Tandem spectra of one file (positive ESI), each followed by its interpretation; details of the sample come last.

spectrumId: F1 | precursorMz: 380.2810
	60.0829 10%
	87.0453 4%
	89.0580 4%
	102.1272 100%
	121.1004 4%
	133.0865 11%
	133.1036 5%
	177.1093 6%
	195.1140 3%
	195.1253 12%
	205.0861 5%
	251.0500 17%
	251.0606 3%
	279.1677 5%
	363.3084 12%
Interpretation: Tentative composition C22H38NO4+. May be an in-source fragment. Confidence 0.78. It comes off at 1.6 min.
Assigned peaks: 205.0861 C12H13O3+ | 102.1272 C6H16N+ | 87.0453 C4H7O2+

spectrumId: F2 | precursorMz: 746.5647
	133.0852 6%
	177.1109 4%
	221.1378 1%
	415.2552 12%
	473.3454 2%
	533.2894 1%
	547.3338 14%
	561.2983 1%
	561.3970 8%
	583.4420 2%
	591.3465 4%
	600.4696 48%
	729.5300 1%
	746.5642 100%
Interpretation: C37H80NO13+; most likely C37H76O13 as [M+NH4]+. No structure assigned. It comes off at 1.6 min.

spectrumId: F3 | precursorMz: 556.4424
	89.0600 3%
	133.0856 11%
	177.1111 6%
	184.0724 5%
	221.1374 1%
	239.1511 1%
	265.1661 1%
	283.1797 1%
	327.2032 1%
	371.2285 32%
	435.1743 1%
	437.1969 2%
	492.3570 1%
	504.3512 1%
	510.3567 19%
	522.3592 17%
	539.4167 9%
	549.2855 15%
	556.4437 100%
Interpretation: Tentatively Octaethylene glycol monododecyl ether, CCCCCCCCCCCCOCCOCCOCCOCCOCCOCCOCCOCCO or a related isomer (C28H58O9, [M+NH4]+). Confidence 0.59. It comes off at 1.7 min.
Structure candidates for C28H58O9 [M+NH4]+, most likely first: Octaethylene glycol monododecyl ether, CCCCCCCCCCCCOCCOCCOCCOCCOCCOCCOCCOCCO (0.59) | CCCCCCCCCCC(C)OCCOCCOCCOCCOCCOCCOCCOCCO (in silico) (0.04) | not listed (0.37)
Assigned peaks: 556.4437 C28H62NO9+ (precursor) | 539.4167 C28H59O9+ loss of NH3 | 371.2285 C16H35O9+ | 327.2032 C14H31O8+ | 221.1374 C10H21O5+ | 177.1111 C8H17O4+ | 133.0856 C6H13O3+ | 89.0600 C4H9O2+

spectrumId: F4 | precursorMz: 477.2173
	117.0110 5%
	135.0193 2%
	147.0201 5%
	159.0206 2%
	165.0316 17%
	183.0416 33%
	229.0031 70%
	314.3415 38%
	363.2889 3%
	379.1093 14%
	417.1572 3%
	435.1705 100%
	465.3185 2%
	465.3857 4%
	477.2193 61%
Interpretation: Tentative composition C22H39O7P2+. Confidence 0.74. It comes off at 1.7 min.
Assigned peaks: 477.2193 C22H39O7P2+ (precursor) | 435.1705 C19H33O7P2+ loss of C3H6 | 379.1093 C15H25O7P2+ loss of C7H14 | 229.0031 C5H11O6P2+ | 165.0316 C5H10O4P+ | 147.0201 C5H8O3P+

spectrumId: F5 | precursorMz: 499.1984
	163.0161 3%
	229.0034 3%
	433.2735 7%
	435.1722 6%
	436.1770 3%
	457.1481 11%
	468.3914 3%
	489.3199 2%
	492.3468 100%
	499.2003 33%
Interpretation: Tentative composition C22H38NaO7P2+. Another ion of the same compound would help confirm this. Some main peaks are unassigned, so the spectrum may be mixed. It comes off at 1.8 min.

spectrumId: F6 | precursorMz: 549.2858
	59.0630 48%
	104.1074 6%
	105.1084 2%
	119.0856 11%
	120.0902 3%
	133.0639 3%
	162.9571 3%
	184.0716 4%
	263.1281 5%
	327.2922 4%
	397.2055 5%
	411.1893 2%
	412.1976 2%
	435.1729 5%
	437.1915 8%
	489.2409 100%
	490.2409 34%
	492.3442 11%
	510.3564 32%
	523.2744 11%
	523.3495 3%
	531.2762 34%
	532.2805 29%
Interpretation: Mass differences fit H2O to 531.2762. Low-mass fragments fit 119.0856 C9H11+, 104.1074 C5H14NO+. It comes off at 1.9 min.

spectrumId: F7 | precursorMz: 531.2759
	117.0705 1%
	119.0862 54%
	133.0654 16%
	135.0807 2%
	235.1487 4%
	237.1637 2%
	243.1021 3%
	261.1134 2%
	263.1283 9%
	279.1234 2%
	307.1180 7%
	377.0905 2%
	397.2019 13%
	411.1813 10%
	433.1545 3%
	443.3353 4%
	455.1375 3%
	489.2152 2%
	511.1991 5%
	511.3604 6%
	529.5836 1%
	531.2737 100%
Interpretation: Tentative composition C33H39O6+. Another ion of the same compound would help confirm this. Confidence 0.82. It comes off at 2.1 min.
Assigned peaks: 531.2737 C33H39O6+ (precursor) | 411.1813 C24H27O6+ | 397.2019 C24H29O5+ | 307.1180 C16H19O6+ | 263.1283 C15H19O4+ | 243.1021 C15H15O3+ | 235.1487 C18H19+ | 133.0654 C9H9O+ | 119.0862 C9H11+

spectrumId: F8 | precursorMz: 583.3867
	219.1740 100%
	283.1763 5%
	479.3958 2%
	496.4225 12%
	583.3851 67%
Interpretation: Tentative composition C33H51N4O5+. Confidence 0.57. It comes off at 2.5 min.
Structure candidates for C33H47N3O5 [M+NH4]+, most likely first: CC(C)(C)c1cc(Cn2c(=O)[nH]c(=O)n(Cc3cc(C(C)(C)C)c(O)c(C(C)(C)C)c3)c2=O)cc(C(C)(C)C)c1O (0.46) | not listed (0.54)
Assigned peaks: 583.3851 C33H51N4O5+ (precursor) | 283.1763 C13H23N4O3+ | 219.1740 C15H23O+

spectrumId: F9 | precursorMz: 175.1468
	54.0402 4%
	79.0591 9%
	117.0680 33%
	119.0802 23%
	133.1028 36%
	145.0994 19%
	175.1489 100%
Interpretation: Tentative composition C13H19+. A better scan would help confirm this. It comes off at 2.6 min.

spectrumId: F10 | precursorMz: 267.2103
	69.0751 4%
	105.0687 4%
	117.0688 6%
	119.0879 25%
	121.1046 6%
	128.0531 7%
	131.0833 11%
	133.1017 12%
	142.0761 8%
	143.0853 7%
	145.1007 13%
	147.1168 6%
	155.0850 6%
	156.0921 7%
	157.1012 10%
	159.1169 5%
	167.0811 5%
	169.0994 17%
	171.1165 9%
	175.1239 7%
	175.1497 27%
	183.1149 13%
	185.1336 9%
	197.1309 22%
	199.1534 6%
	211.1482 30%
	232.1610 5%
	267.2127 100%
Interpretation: Tentative composition C20H27+. A better scan would help confirm this. It comes off at 2.6 min.

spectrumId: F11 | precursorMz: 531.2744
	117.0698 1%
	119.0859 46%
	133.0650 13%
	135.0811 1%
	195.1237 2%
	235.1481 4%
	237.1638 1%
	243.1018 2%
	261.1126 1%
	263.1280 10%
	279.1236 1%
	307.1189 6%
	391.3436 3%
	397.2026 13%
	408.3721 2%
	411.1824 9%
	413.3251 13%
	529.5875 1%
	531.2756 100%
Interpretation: Tentative composition C33H39O6+. Another ion of the same compound would help confirm this. Confidence 0.61. It comes off at 2.6 min.
Assigned peaks: 531.2756 C33H39O6+ (precursor) | 411.1824 C24H27O6+ | 397.2026 C24H29O5+ | 307.1189 C16H19O6+ | 263.1280 C15H19O4+ | 243.1018 C15H15O3+ | 235.1481 C18H19+ | 133.0650 C9H9O+ | 119.0859 C9H11+

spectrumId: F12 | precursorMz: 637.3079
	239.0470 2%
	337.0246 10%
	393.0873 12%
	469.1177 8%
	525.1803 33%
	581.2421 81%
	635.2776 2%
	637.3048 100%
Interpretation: Tentative composition C33H51O8P2+. Another ion of the same compound would help confirm this. Confidence 0.72. It comes off at 2.7 min.
Assigned peaks: 637.3048 C33H51O8P2+ (precursor) | 581.2421 C29H43O8P2+ loss of C4H8 | 525.1803 C25H35O8P2+ | 469.1177 C21H27O8P2+ | 393.0873 C15H23O8P2+

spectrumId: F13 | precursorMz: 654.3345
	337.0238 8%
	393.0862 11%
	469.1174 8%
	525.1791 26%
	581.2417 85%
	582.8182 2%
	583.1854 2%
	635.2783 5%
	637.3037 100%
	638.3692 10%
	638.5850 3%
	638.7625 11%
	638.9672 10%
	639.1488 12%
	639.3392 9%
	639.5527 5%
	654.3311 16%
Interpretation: [M+NH4]+ of C33H50O8P2; best candidate, uncertain: CC(C)(C)c1ccc(OP2(=O)OCC3(CO2)COP(=O)(Oc2ccc(C(C)(C)C)cc2C(C)(C)C)OC3)c(C(C)(C)C)c1. Confidence 0.62. It comes off at 2.7 min.
Structure candidates for C33H50O8P2 [M+NH4]+, most likely first: CC(C)(C)c1ccc(OP2(=O)OCC3(CO2)COP(=O)(Oc2ccc(C(C)(C)C)cc2C(C)(C)C)OC3)c(C(C)(C)C)c1 (0.62) | not listed (0.38)
Assigned peaks: 654.3311 C33H54NO8P2+ (precursor) | 637.3037 C33H51O8P2+ loss of NH3 | 581.2417 C29H43O8P2+ loss of C4H11N | 525.1791 C25H35O8P2+ | 469.1174 C21H27O8P2+ | 393.0862 C15H23O8P2+

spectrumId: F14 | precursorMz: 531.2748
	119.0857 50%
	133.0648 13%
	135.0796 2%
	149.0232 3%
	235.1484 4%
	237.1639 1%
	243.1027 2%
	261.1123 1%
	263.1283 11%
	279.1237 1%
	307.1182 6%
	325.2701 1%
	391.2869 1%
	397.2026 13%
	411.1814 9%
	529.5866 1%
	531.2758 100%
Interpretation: Ranked ion formulas (unconfirmed): C33H39O6+ (score 0.34, explains 92%). Low-mass fragments fit 119.0857 C9H11+. It comes off at 2.8 min.

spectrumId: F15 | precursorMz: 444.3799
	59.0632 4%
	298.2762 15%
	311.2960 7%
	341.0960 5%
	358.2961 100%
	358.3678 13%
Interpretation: Ranked ion formulas (unconfirmed): C24H50N3O4+ (score 0.62, explains 80%). Top candidate: [M+H]+ of C24H49N3O4. If C24H50N3O4+: fragment formulas: 358.3678 C22H48NO2+, 358.2961 C20H40NO4+, 311.2960 C20H39O2+, 298.2762 C18H36NO2+. It comes off at 2.8 min.

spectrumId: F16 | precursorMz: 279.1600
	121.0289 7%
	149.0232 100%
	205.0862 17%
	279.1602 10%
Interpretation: Tentatively Dibutyl phthalate, CCCCOC(=O)c1ccccc1C(=O)OCCCC or a related isomer (C16H22O4, [M+H]+). Confidence 0.52. It comes off at 3.0 min.
Structure candidates for C16H22O4 [M+H]+, most likely first: Dibutyl phthalate, CCCCOC(=O)c1ccccc1C(=O)OCCCC (0.35) | Octyl hydrogen phthalate, CCCCCCCCOC(=O)c1ccccc1C(=O)O (0.09) | Butyl isobutyl phthalate, CCCCOC(=O)c1ccccc1C(=O)OCC(C)C (0.08) | not listed (0.48)
Assigned peaks: 279.1602 C16H23O4+ (precursor) | 205.0862 C12H13O3+ loss of C4H10O | 149.0232 C8H5O3+ | 121.0289 C7H5O2+

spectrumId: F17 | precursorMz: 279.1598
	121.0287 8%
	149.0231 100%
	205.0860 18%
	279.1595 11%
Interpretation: Tentatively Dibutyl phthalate, CCCCOC(=O)c1ccccc1C(=O)OCCCC or a related isomer (C16H22O4, [M+H]+). Confidence 0.52. It comes off at 3.5 min.
Structure candidates for C16H22O4 [M+H]+, most likely first: Dibutyl phthalate, CCCCOC(=O)c1ccccc1C(=O)OCCCC (0.34) | Octyl hydrogen phthalate, CCCCCCCCOC(=O)c1ccccc1C(=O)O (0.08) | Butyl isobutyl phthalate, CCCCOC(=O)c1ccccc1C(=O)OCC(C)C (0.08) | Diisobutyl phthalate, CC(C)COC(=O)c1ccccc1C(=O)OCC(C)C (0.06) | not listed (0.44)
Assigned peaks: 279.1595 C16H23O4+ (precursor) | 205.0860 C12H13O3+ loss of C4H10O | 149.0231 C8H5O3+ | 121.0287 C7H5O2+

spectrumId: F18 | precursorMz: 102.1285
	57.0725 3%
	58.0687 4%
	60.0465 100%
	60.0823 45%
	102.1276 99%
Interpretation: Tentative composition C6H16N+. Some main peaks are unassigned, so the spectrum may be mixed. It comes off at 3.6 min.

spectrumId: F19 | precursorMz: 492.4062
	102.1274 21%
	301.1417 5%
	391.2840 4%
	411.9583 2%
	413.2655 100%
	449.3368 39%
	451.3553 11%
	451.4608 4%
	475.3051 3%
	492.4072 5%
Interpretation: Tentative composition C30H54NO4+. A better scan would help confirm this. Some main peaks are unassigned, so the spectrum may be mixed. It comes off at 3.7 min.

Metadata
Species: Mus musculus
Genotype: wild type
Material: retinal tissue
Time: 1 year old
Title: Metabolomics Workbench ST000682 - GNPS - Retinal tissue knockout to study efflux of cholesterol (AGCA1/G1 double KO - TY and LysM cre) - part II
